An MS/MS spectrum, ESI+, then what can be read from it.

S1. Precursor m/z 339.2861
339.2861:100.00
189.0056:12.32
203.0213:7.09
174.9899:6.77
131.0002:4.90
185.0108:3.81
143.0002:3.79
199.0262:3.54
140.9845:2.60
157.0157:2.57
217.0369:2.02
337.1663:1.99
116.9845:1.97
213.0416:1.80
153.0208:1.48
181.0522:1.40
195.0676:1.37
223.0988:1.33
Composition C19H40NaO3+; not identified further. This ion alone may not settle the call. Observed at 601 s. Energy setting: 40.

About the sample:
Sample origin: Homo sapiens
MS platform: Thermo Q Exactive HF-X Orbitrap
Sample metadata: material: monocytes (cultured cells); method: reversed phase C18, positive mode; treatment: beta-glucan; sample source: Cultured cells
Dataset: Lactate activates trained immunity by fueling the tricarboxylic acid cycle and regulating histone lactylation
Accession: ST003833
